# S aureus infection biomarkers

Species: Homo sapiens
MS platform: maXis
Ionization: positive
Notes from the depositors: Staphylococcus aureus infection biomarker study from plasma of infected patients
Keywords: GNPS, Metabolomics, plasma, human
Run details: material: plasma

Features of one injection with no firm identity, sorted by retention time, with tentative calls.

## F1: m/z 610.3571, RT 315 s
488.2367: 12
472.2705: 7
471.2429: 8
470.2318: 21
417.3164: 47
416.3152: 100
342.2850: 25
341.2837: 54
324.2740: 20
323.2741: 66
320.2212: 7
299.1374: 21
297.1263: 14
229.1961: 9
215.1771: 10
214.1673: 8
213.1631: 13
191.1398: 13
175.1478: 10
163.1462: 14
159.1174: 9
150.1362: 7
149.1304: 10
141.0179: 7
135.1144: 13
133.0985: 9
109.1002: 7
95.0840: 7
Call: [M+H]+ of C32H51NO10; a weak lead is CC(CCC(=O)NCC(=O)O)C1CCC2C3CCC4CC(OC5OC(C(=O)O)C(O)C(O)C5O)CCC4(C)C3CCC12C or something close to it. Estimated probability 0.55.
Possible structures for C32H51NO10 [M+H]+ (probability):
  CC(CCC(=O)NCC(=O)O)C1CCC2C3CCC4CC(OC5OC(C(=O)O)C(O)C(O)C5O)CCC4(C)C3CCC12C: 0.55
  none of these: 0.45
Annotated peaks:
  m/z 95.0840 C7H11+
  m/z 109.1002 C8H13+
  m/z 141.0179 C6H5O4+
  m/z 149.1304 C11H17+
  m/z 163.1462 C12H19+
  m/z 175.1478 C13H19+
  m/z 213.1631 C16H21+
  m/z 215.1771 C16H23+
  m/z 297.1263 C22H17O+
  m/z 320.2212 C19H30NO3+
  m/z 341.2837 C24H37O+
  m/z 416.3152 C26H42NO3+
  m/z 470.2318 C23H36NO9+

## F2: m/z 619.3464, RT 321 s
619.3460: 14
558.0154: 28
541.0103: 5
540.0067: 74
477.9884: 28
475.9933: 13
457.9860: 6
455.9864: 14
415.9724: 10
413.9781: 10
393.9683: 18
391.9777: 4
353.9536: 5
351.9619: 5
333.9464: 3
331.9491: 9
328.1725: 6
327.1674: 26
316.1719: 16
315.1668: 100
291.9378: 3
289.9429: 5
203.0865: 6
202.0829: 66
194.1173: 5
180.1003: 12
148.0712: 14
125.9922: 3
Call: [M+Na]+ of C33H48N4O6; best candidate, uncertain: Stercobilinogen, CCC1C(=O)NC(Cc2[nH]c(Cc3[nH]c(CC4NC(=O)C(C)C4CC)c(C)c3CCC(=O)O)c(CCC(=O)O)c2C)C1C. A better scan would help confirm this. Estimated probability 0.65.
Possible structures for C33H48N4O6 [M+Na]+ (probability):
  Stercobilinogen, CCC1C(=O)NC(Cc2[nH]c(Cc3[nH]c(CC4NC(=O)C(C)C4CC)c(C)c3CCC(=O)O)c(CCC(=O)O)c2C)C1C: 0.65
  none of these: 0.35
Annotated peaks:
  m/z 180.1003 C10H14NO2+
  m/z 194.1173 C11H16NO2+
  m/z 202.0829 C10H13NNaO2+
  m/z 619.3460 C33H48N4NaO6+ precursor

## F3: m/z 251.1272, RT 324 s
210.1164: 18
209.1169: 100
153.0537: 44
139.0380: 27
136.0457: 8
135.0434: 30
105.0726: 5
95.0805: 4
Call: Likely formula C14H18O4 ([M+H]+, ion C14H19O4+). Estimated probability 0.79.
Annotated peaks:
  m/z 135.0434 C8H7O2+
  m/z 139.0380 C7H7O3+
  m/z 153.0537 C8H9O3+ (loss of C6H10O)
  m/z 209.1169 C12H17O3+ (loss of C2H2O)

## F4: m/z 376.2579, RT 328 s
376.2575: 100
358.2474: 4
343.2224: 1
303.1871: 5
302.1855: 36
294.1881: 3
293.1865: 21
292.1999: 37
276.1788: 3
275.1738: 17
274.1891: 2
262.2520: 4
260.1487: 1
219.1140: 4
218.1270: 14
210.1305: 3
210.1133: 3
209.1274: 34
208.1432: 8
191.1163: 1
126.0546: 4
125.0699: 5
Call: [M+H]+ of C21H33N3O3, probably CC(C)(C)C(=O)Nc1cc(NC(=O)C(C)(C)C)cc(NC(=O)C(C)(C)C)c1. Estimated probability 0.70.
Possible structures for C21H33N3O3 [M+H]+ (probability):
  CC(C)(C)C(=O)Nc1cc(NC(=O)C(C)(C)C)cc(NC(=O)C(C)(C)C)c1: 0.70
  none of these: 0.30
Annotated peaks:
  m/z 125.0699 C6H9N2O+
  m/z 126.0546 C6H8NO2+
  m/z 208.1432 C11H18N3O+
  m/z 209.1274 C11H17N2O2+
  m/z 218.1270 C12H16N3O+
  m/z 262.2520 C18H32N+
  m/z 274.1891 C16H24N3O+
  m/z 275.1738 C16H23N2O2+
  m/z 292.1999 C16H26N3O2+ (loss of C5H8O)
  m/z 358.2474 C21H32N3O2+ (loss of H2O)
  m/z 376.2575 C21H34N3O3+ precursor

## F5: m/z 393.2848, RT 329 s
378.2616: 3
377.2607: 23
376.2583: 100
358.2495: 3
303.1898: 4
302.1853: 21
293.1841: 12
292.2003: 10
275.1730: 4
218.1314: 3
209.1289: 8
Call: [M+NH4]+ of C21H33N3O3; best candidate, uncertain: CC(C)(C)C(=O)Nc1cc(NC(=O)C(C)(C)C)cc(NC(=O)C(C)(C)C)c1. Likely class: Benzene and substituted derivatives. Estimated probability 0.67.
Possible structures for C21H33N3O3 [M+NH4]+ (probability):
  CC(C)(C)C(=O)Nc1cc(NC(=O)C(C)(C)C)cc(NC(=O)C(C)(C)C)c1: 0.67
  N-[3,5-bis(2-methylbutanoylamino)phenyl]-2-methylbutanamide, CCC(C)C(=O)Nc1cc(NC(=O)C(C)CC)cc(NC(=O)C(C)CC)c1: 0.05
  none of these: 0.28
Annotated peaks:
  m/z 292.2003 C16H26N3O2+
  m/z 293.1841 C16H25N2O3+
  m/z 302.1853 C19H26O3+•
  m/z 376.2583 C21H34N3O3+ (loss of NH3)

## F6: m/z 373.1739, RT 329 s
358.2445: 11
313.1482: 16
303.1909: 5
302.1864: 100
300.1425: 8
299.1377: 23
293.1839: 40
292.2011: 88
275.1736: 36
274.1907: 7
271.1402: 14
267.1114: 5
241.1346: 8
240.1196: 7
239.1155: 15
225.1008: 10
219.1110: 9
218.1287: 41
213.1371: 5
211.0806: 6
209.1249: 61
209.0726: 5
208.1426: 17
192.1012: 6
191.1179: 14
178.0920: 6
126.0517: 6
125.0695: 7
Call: Ion formula probably C20H25N2O5+. A better scan would help confirm this.

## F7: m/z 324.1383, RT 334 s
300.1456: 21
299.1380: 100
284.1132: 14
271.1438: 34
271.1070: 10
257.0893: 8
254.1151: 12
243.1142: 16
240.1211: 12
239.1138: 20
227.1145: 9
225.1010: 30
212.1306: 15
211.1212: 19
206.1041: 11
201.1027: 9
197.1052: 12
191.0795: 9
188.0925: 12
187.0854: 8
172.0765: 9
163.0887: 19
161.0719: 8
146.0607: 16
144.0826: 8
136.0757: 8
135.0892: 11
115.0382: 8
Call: By mass alone: 136.0757 C8H10NO+, 115.0382 C5H7O3+. No formula scored well. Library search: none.

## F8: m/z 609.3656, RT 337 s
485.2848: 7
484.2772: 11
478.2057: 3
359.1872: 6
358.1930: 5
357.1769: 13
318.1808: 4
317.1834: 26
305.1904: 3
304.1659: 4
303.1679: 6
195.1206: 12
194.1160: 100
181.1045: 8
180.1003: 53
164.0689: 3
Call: Likely formula C34H48N4O6 ([M+H]+, ion C34H49N4O6+). Likely class: Tetrapyrroles and derivatives. Estimated probability 0.72.
Annotated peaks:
  m/z 180.1003 C10H14NO2+
  m/z 194.1160 C11H16NO2+
  m/z 303.1679 C17H23N2O3+
  m/z 317.1834 C18H25N2O3+
  m/z 358.1930 C16H28N3O6+
  m/z 484.2772 C27H38N3O5+
  m/z 485.2848 C29H41O6+

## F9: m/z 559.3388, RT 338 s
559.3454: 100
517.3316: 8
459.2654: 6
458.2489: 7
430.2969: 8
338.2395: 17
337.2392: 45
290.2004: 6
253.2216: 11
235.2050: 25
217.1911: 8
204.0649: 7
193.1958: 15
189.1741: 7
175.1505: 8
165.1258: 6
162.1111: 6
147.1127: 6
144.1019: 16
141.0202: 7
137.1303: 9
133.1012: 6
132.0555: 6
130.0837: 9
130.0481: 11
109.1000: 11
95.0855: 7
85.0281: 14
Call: Losses from the precursor: C5H7NO3 to 430.2969. By mass alone: 144.1019 C7H14NO2+, 133.1012 C10H13+, 109.1000 C8H13+, 95.0855 C7H11+, 85.0281 C4H5O2+. No formula scored well. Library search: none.

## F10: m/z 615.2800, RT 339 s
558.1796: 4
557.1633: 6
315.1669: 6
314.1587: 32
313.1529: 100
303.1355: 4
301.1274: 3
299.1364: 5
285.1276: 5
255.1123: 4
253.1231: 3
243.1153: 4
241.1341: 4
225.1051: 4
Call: Ion formula probably C34H39N4O7+. Estimated probability 0.61.
Annotated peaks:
  m/z 299.1364 C17H19N2O3+
  m/z 313.1529 C18H21N2O3+
  m/z 315.1669 C18H23N2O3+

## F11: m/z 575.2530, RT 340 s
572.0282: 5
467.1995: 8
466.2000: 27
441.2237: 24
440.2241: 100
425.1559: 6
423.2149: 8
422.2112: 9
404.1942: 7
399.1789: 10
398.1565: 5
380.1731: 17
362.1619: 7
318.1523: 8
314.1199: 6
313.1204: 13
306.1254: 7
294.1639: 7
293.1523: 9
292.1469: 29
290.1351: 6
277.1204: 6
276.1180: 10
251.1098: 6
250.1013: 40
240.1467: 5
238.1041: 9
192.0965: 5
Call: [M+H]+ of C33H35FN2O6; best candidate, uncertain: para-Hydroxyatorvastatin, CC(C)c1c(C(=O)Nc2ccc(O)cc2)c(-c2ccccc2)c(-c2ccc(F)cc2)n1CCC(O)CC(O)CC(=O)O. Likely class: Pyrroles. Estimated probability 0.69.
Possible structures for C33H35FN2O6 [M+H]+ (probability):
  para-Hydroxyatorvastatin, CC(C)c1c(C(=O)Nc2ccc(O)cc2)c(-c2ccccc2)c(-c2ccc(F)cc2)n1CCC(O)CC(O)CC(=O)O: 0.69
  ortho-Hydroxyatorvastatin, CC(C)c1c(C(=O)Nc2ccccc2O)c(-c2ccccc2)c(-c2ccc(F)cc2)n1CCC(O)CC(O)CC(=O)O: 0.12
  none of these: 0.19
Annotated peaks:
  m/z 238.1041 C12H16NO4+
  m/z 250.1013 C17H13FN+
  m/z 276.1180 C19H15FN+
  m/z 290.1351 C16H20NO4+
  m/z 292.1469 C20H19FN+
  m/z 294.1639 C20H21FN+
  m/z 398.1565 C22H24NO6+
  m/z 399.1789 C23H27O6+
  m/z 441.2237 C26H33O6+
  m/z 467.1995 C31H28FO3+

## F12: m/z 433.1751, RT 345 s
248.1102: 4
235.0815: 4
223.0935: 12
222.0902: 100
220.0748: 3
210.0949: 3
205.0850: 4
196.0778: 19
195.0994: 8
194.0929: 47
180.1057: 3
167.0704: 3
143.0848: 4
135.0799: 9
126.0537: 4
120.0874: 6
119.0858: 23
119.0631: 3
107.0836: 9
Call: Ion formula probably C25H25N2O5+. Estimated probability 0.71.
Annotated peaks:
  m/z 107.0836 C8H11+
  m/z 119.0858 C9H11+
  m/z 135.0799 C9H11O+
  m/z 194.0929 C11H14O3+•
  m/z 195.0994 C11H15O3+
  m/z 222.0902 C15H12NO+

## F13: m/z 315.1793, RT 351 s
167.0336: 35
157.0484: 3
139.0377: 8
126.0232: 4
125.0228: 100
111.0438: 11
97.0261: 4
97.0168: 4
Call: Ion formula probably C16H27O6+. Estimated probability 0.59.
Annotated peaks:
  m/z 111.0438 C6H7O2+
  m/z 125.0228 C6H5O3+
  m/z 139.0377 C7H7O3+
  m/z 167.0336 C8H7O4+

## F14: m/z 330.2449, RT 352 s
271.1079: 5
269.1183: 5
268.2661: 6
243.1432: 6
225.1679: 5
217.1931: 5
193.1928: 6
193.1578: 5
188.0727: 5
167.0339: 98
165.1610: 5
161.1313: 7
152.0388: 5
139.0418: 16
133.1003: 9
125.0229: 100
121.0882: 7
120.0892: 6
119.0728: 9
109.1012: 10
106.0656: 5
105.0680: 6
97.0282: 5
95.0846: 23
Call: By mass alone: 125.0229 C6H5O3+, 109.1012 C8H13+, 97.0282 C5H5O2+, 95.0846 C7H11+. No formula scored well. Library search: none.

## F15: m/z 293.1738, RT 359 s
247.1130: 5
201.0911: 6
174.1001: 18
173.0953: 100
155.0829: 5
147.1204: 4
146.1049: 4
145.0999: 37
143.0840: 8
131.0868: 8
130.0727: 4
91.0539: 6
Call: Likely formula C17H24O4 ([M+H]+, ion C17H25O4+). Estimated probability 0.89.
Possible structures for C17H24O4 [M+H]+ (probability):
  diethyl 2-benzylhexanedioate, CCOC(=O)CCCC(Cc1ccccc1)C(=O)OCC: 0.07
  diethyl 2-ethyl-2-(2-phenylethyl)propanedioate, CCOC(=O)C(CC)(CCc1ccccc1)C(=O)OCC: 0.04
  none of these: 0.89
Annotated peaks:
  m/z 91.0539 C7H7+
  m/z 143.0840 C11H11+
  m/z 145.0999 C11H13+
  m/z 173.0953 C12H13O+
